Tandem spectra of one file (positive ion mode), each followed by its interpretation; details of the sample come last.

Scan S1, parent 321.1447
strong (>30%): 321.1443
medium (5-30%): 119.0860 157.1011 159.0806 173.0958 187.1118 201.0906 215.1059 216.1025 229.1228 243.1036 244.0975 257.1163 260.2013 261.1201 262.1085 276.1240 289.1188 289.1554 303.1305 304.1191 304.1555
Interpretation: Ion formula probably C16H21N2O5+. Retention 287 s.
Fragment ions: m/z 119.0860 C9H11+; m/z 157.1011 C12H13+ (C4H8N2O5 lost); m/z 159.0806 C11H11O+ (C5H10N2O4 lost); m/z 173.0958 C12H13O+ (C4H8N2O4 lost); m/z 187.1118 C13H15O+ (C3H6N2O4 lost); m/z 216.1025 C13H14NO2+ (C3H7NO3 lost); m/z 229.1228 C15H17O2+ (CH4N2O3 lost); m/z 243.1036 C15H15O3+ (CH6N2O2 lost); m/z 244.0975 C14H14NO3+ (C2H7NO2 lost); m/z 262.1085 C14H16NO4+ (C2H5NO lost); m/z 276.1240 C15H18NO4+ (CH3NO lost); m/z 289.1188 C15H17N2O4+ (CH4O lost); m/z 304.1191 C16H18NO5+ (NH3 lost); m/z 321.1443 precursor

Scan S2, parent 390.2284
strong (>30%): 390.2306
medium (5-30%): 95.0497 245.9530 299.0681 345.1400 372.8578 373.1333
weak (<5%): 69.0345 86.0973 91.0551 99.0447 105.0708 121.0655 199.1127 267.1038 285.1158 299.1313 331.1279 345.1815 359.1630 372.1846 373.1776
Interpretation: Ion formula probably C22H32NO5+. This scan alone may not settle the call. Retention 282 s.

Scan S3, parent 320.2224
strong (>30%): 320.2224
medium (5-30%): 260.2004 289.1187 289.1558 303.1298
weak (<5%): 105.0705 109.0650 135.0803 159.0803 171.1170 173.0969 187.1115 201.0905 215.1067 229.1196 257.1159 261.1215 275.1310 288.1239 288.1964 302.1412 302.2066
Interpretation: Ion formula probably C19H30NO3+. Retention 288 s.

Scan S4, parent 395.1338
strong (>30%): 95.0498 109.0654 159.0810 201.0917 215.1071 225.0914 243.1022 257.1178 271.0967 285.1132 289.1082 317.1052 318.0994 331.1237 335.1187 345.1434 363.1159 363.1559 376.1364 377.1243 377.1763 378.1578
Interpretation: Ion C19H23O9+, likely [M+H]+ of C19H22O9; structure open. Retention 288 s.
Fragment ions: m/z 95.0498 C6H7O+; m/z 109.0654 C7H9O+; m/z 159.0810 C11H11O+; m/z 201.0917 C13H13O2+ (C6H10O7 lost); m/z 215.1071 C14H15O2+ (C5H8O7 lost); m/z 225.0914 C15H13O2+ (C4H10O7 lost); m/z 243.1022 C15H15O3+ (C4H8O6 lost); m/z 257.1178 C16H17O3+ (C3H6O6 lost); m/z 271.0967 C16H15O4+ (C3H8O5 lost); m/z 285.1132 C17H17O4+ (C2H6O5 lost); m/z 289.1082 C16H17O5+ (C3H6O4 lost); m/z 377.1243 C19H21O8+ (H2O lost)

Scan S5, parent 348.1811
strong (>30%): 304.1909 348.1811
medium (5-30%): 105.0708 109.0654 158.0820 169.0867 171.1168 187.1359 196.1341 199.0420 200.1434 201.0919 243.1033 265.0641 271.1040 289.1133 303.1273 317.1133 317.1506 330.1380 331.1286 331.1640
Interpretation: Ion C19H26NO5+, likely [M+H]+ of C19H25NO5; structure open. Retention 279 s.
Fragment ions: m/z 105.0708 C8H9+; m/z 109.0654 C7H9O+; m/z 158.0820 C7H12NO3+ (C12H14O2 lost); m/z 169.0867 C9H13O3+ (C10H13NO2 lost); m/z 171.1168 C13H15+ (C6H11NO5 lost); m/z 187.1359 C13H17N+•; m/z 196.1341 C11H18NO2+ (C8H8O3 lost); m/z 200.1434 C14H18N+ (C5H8O5 lost); m/z 201.0919 C13H13O2+ (C6H13NO3 lost); m/z 243.1033 C15H15O3+ (C4H11NO2 lost); m/z 304.1909 C18H26NO3+ (CO2 lost); m/z 348.1811 precursor

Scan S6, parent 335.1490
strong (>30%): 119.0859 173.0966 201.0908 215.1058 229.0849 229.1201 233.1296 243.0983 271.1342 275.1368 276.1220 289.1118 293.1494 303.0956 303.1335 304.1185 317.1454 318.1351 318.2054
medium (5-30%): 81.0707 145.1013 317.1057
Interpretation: Neutral losses: CH2O2 + H2O to 271.1342, C6H10O5 to 173.0966. Small ions: 145.1013 C11H13+, 119.0859 C9H11+, 81.0707 C6H9+. Formula: undetermined. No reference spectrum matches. Retention 287 s.

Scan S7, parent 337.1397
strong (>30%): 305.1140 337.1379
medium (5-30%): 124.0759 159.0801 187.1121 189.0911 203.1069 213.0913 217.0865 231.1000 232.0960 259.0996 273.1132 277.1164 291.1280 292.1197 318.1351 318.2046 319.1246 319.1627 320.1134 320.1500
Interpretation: Ion formula probably C16H21N2O6+. This scan alone may not settle the call. Retention 287 s.
Fragment ions: m/z 124.0759 C7H10NO+; m/z 159.0801 C11H11O+ (C5H10N2O5 lost); m/z 187.1121 C13H15O+ (C3H6N2O5 lost); m/z 189.0911 C12H13O2+ (C4H8N2O4 lost); m/z 203.1069 C13H15O2+ (C3H6N2O4 lost); m/z 213.0913 C14H13O2+ (C2H8N2O4 lost); m/z 217.0865 C13H13O3+ (C3H8N2O3 lost); m/z 292.1197 C15H18NO5+ (CH3NO lost); m/z 305.1140 C15H17N2O5+ (CH4O lost); m/z 320.1134 C16H18NO6+ (NH3 lost); m/z 337.1379 precursor

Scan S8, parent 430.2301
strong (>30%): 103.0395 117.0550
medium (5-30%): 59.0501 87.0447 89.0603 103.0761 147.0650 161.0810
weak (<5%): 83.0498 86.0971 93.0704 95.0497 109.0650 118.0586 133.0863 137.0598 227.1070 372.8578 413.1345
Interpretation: Tentatively COC(=O)COCCOCCOCCOCCOCCOCCOCC(=O)O (C17H32O11, [M+NH4]+). Retention 283 s.
Possible structures for C17H32O11 [M+NH4]+ (probability): COC(=O)COCCOCCOCCOCCOCCOCCOCC(=O)O: 0.52; none of these: 0.48
Fragment ions: m/z 59.0501 C3H7O+; m/z 87.0447 C4H7O2+; m/z 89.0603 C4H9O2+; m/z 103.0395 C4H7O3+; m/z 103.0761 C5H11O2+; m/z 117.0550 C5H9O3+; m/z 147.0650 C6H11O4+; m/z 161.0810 C7H13O4+

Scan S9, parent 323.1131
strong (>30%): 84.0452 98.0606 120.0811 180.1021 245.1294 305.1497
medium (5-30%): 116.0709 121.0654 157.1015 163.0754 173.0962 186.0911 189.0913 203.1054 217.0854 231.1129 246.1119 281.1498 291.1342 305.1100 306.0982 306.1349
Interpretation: Probably not a sample metabolite as such: calcium adduct ion, CaC10H23N2O7+. Retention 286 s.

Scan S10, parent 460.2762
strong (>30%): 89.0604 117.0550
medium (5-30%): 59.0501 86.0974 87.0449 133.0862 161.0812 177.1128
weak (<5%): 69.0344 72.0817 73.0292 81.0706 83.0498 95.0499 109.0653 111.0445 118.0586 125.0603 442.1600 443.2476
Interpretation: Tentatively COC(=O)COCCOCCOCCOCCOCCOCCOCCOCCO (C19H38O11, [M+NH4]+). Likely class: Carboxylic acids and derivatives. Retention 281 s.
Possible structures for C19H38O11 [M+NH4]+ (probability): COC(=O)COCCOCCOCCOCCOCCOCCOCCOCCO: 0.70; O=C(O)CCOCCOCCOCCOCCOCCOCCOCCOCCO: 0.05; none of these: 0.25
Fragment ions: m/z 59.0501 C3H7O+; m/z 87.0449 C4H7O2+; m/z 89.0604 C4H9O2+; m/z 95.0499 C6H7O+; m/z 117.0550 C5H9O3+; m/z 161.0812 C7H13O4+; m/z 177.1128 C8H17O4+

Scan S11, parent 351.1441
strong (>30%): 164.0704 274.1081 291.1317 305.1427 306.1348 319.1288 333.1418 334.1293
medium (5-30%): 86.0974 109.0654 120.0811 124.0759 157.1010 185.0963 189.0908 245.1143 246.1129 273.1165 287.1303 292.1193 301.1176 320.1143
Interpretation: Neutral losses: CH2O2 + H2O to 287.1303, C6H10O5 to 189.0908. Small ions: 157.1010 C12H13+, 120.0811 C8H10N+, 109.0654 C7H9O+, 86.0974 C5H12N+. Formula: undetermined. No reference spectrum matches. Retention 280 s.

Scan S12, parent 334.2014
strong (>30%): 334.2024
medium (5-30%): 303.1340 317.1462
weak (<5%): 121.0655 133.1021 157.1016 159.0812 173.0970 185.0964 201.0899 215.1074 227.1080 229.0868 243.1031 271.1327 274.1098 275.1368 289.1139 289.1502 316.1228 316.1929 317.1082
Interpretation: Ion formula probably C19H28NO4+. Retention 278 s.

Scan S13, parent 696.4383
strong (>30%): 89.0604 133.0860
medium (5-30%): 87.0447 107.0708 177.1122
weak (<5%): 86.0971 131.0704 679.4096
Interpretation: [M+NH4]+ of C30H62O16, probably HO-PEG15-OH, OCCOCCOCCOCCOCCOCCOCCOCCOCCOCCOCCOCCOCCOCCOCCO. Retention 285 s.
Possible structures for C30H62O16 [M+NH4]+ (probability): HO-PEG15-OH, OCCOCCOCCOCCOCCOCCOCCOCCOCCOCCOCCOCCOCCOCCOCCO: 0.87; none of these: 0.13
Fragment ions: m/z 87.0447 C4H7O2+; m/z 89.0604 C4H9O2+ from *CCOCCO; m/z 107.0708 C4H11O3+ from *OCCOCCO; m/z 177.1122 C8H17O4+ from *CCOCCOCCOCCO

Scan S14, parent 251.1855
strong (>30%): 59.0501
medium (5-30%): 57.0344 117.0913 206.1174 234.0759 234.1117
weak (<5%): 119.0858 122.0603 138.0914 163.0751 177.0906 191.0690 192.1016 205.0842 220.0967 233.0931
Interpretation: Tentatively Tetrapropylene glycol, CC(O)COC(C)COC(C)COC(C)CO (C12H26O5, [M+H]+). Likely class: Organooxygen compounds. Retention 285 s.
Possible structures for C12H26O5 [M+H]+ (probability): Tetrapropylene glycol, CC(O)COC(C)COC(C)COC(C)CO: 0.51; CC(O)COC(C)COCC(C)OCC(C)O: 0.08; none of these: 0.41
Fragment ions: m/z 57.0344 C3H5O+ (C9H22O4 lost); m/z 59.0501 C3H7O+ (C9H20O4 lost); m/z 117.0913 C6H13O2+ (C6H14O3 lost); m/z 119.0858 C9H11+ (C3H16O5 lost)

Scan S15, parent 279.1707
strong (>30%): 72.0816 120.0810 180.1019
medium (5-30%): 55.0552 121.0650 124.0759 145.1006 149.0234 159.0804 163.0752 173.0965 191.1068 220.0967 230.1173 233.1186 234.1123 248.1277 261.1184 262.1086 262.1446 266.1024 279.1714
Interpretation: Tentatively COC(=O)C(Cc1ccccc1)NC(=O)C(N)C(C)C or a related isomer (C15H22N2O3, [M+H]+). Likely class: Carboxylic acids and derivatives. Retention 284 s.
Possible structures for C15H22N2O3 [M+H]+ (probability): COC(=O)C(Cc1ccccc1)NC(=O)C(N)C(C)C: 0.53; methyl 2-(2-aminopentanoylamino)-3-phenylpropanoate, CCCC(N)C(=O)NC(Cc1ccccc1)C(=O)OC: 0.08; none of these: 0.39
Fragment ions: m/z 55.0552 C4H7+; m/z 72.0816 C4H10N+; m/z 120.0810 C8H10N+ (C7H13NO3 lost); m/z 121.0650 C8H9O+ (C7H14N2O2 lost); m/z 124.0759 C7H10NO+ (C8H13NO2 lost); m/z 149.0234 C8H5O3+ (C7H18N2 lost); m/z 159.0804 C11H11O+ (C4H12N2O2 lost); m/z 163.0752 C10H11O2+ (C5H12N2O lost); m/z 173.0965 C12H13O+ (C3H10N2O2 lost); m/z 180.1019 C10H14NO2+ (C5H9NO lost); m/z 191.1068 C12H15O2+ (C3H8N2O lost); m/z 220.0967 C12H14NO3+ (C3H9N lost); m/z 230.1173 C14H16NO2+ (CH7NO lost); m/z 233.1186 C14H17O3+ (CH6N2 lost); m/z 234.1123 C13H16NO3+ (C2H7N lost); m/z 248.1277 C14H18NO3+ (CH5N lost); m/z 262.1446 C15H20NO3+ (NH3 lost); m/z 279.1714 precursor

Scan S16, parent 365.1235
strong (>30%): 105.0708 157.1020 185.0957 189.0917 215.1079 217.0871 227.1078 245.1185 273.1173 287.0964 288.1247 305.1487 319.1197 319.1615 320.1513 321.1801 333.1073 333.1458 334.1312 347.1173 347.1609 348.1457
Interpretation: The ion is C18H21O8+. This scan alone may not settle the call. Retention 278 s.

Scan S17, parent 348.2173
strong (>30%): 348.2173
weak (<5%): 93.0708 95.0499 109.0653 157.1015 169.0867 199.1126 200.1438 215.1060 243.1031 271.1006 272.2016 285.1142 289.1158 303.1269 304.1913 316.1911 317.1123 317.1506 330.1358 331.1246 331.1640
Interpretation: Ion formula probably C20H30NO4+. Retention 286 s.
Fragment ions: m/z 93.0708 C7H9+; m/z 95.0499 C6H7O+; m/z 109.0653 C7H9O+; m/z 157.1015 C12H13+ (C8H17NO4 lost); m/z 169.0867 C9H13O3+ (C11H17NO lost); m/z 199.1126 C14H15O+ (C6H15NO3 lost); m/z 200.1438 C14H18N+ (C6H12O4 lost); m/z 272.2016 C18H26NO+ (C2H4O3 lost); m/z 304.1913 C18H26NO3+ (C2H4O lost); m/z 316.1911 C19H26NO3+ (CH4O lost); m/z 348.2173 precursor

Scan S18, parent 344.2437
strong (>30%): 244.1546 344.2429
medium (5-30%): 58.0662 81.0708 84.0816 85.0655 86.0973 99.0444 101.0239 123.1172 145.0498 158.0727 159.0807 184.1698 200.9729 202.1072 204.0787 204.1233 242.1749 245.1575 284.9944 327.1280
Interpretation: Ion formula probably C18H34NO5+. Retention 279 s.
Fragment ions: m/z 58.0662 C3H8N+; m/z 81.0708 C6H9+; m/z 84.0816 C5H10N+; m/z 85.0655 C5H9O+; m/z 86.0973 C5H12N+; m/z 99.0444 C5H7O2+; m/z 101.0239 C4H5O3+; m/z 123.1172 C9H15+; m/z 145.0498 C6H9O4+ (C12H25NO lost); m/z 158.0727 C11H10O+•; m/z 159.0807 C11H11O+ (C7H23NO4 lost); m/z 184.1698 C11H22NO+ (C7H12O4 lost); m/z 202.1072 C9H16NO4+ (C9H18O lost); m/z 204.1233 C9H18NO4+ (C9H16O lost); m/z 242.1749 C13H24NO3+ (C5H10O2 lost); m/z 244.1546 C12H22NO4+ (C6H12O lost); m/z 344.2429 precursor

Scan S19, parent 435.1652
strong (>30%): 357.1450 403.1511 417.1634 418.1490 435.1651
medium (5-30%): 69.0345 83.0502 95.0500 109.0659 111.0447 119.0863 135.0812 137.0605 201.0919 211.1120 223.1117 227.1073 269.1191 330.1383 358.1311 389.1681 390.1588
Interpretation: Ion C22H27O9+, likely [M+H]+ of C22H26O9; structure open. Retention 281 s.
Fragment ions: m/z 69.0345 C4H5O+; m/z 83.0502 C5H7O+; m/z 95.0500 C6H7O+; m/z 109.0659 C7H9O+; m/z 111.0447 C6H7O2+; m/z 119.0863 C9H11+; m/z 135.0812 C9H11O+; m/z 137.0605 C8H9O2+; m/z 201.0919 C13H13O2+; m/z 211.1120 C15H15O+; m/z 223.1117 C16H15O+; m/z 227.1073 C15H15O2+; m/z 269.1191 C17H17O3+ (C5H10O6 lost); m/z 435.1651 precursor

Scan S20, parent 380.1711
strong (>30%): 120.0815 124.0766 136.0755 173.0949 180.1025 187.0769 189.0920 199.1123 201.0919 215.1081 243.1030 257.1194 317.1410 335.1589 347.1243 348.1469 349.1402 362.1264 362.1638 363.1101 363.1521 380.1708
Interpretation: The ion is C19H26NO7+. Retention 280 s.
Fragment ions: m/z 180.1025 C10H14NO2+; m/z 187.0769 C12H11O2+ (C7H15NO5 lost); m/z 189.0920 C12H13O2+ (C7H13NO5 lost); m/z 199.1123 C14H15O+ (C5H11NO6 lost); m/z 201.0919 C13H13O2+ (C6H13NO5 lost); m/z 215.1081 C14H15O2+ (C5H11NO5 lost); m/z 243.1030 C15H15O3+ (C4H11NO4 lost); m/z 257.1194 C16H17O3+ (C3H9NO4 lost); m/z 317.1410 C18H21O5+ (CH5NO2 lost); m/z 348.1469 C18H22NO6+ (CH4O lost); m/z 380.1708 precursor

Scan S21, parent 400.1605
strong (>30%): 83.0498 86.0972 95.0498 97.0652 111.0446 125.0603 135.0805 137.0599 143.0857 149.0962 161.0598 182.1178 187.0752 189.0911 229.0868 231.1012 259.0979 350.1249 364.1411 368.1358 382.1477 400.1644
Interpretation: Ion formula probably C18H26NO9+. Retention 285 s.
Fragment ions: m/z 83.0498 C5H7O+; m/z 86.0972 C5H12N+; m/z 95.0498 C6H7O+; m/z 97.0652 C6H9O+; m/z 111.0446 C6H7O2+; m/z 125.0603 C7H9O2+; m/z 135.0805 C9H11O+; m/z 137.0599 C8H9O2+; m/z 143.0857 C11H11+; m/z 149.0962 C10H13O+; m/z 161.0598 C10H9O2+; m/z 182.1178 C10H16NO2+; m/z 187.0752 C12H11O2+; m/z 189.0911 C12H13O2+; m/z 231.1012 C14H15O3+ (C4H11NO6 lost); m/z 259.0979 C15H15O4+ (C3H11NO5 lost); m/z 350.1249 C17H20NO7+ (CH6O2 lost); m/z 364.1411 C18H22NO7+ (2 H2O lost); m/z 368.1358 C17H22NO8+ (CH4O lost); m/z 400.1644 precursor

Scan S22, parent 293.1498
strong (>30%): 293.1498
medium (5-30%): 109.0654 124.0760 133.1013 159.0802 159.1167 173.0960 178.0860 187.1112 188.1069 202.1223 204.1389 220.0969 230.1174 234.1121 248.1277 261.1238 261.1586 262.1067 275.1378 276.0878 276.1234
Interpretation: Ion formula probably C15H21N2O4+. Retention 287 s.
Possible structures for C15H20N2O4 [M+H]+ (probability): Bripiodionen, CC(C)C1OC(=C2C(=O)C(CC(N)=O)N=C2O)C=CC1C: 0.20; none of these: 0.80
Fragment ions: m/z 109.0654 C7H9O+ (C8H12N2O3 lost); m/z 124.0760 C7H10NO+ (C8H11NO3 lost); m/z 159.0802 C11H11O+ (C4H10N2O3 lost); m/z 159.1167 C12H15+ (C3H6N2O4 lost); m/z 173.0960 C12H13O+ (C3H8N2O3 lost); m/z 178.0860 C10H12NO2+ (C5H9NO2 lost); m/z 188.1069 C12H14NO+ (C3H7NO3 lost); m/z 202.1223 C13H16NO+ (C2H5NO3 lost); m/z 204.1389 C13H18NO+ (C2H3NO3 lost); m/z 220.0969 C12H14NO3+ (C3H7NO lost); m/z 230.1174 C14H16NO2+ (CH5NO2 lost); m/z 234.1121 C13H16NO3+ (C2H5NO lost); m/z 248.1277 C14H18NO3+ (CH3NO lost); m/z 261.1238 C14H17N2O3+ (CH4O lost); m/z 276.1234 C15H18NO4+ (NH3 lost); m/z 293.1498 precursor

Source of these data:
Listed for the study as a whole: Synechococcus, environmental samples
Acquired on: Q Exactive
Method: Pos mode, MS2
Material: marine DOM
Title: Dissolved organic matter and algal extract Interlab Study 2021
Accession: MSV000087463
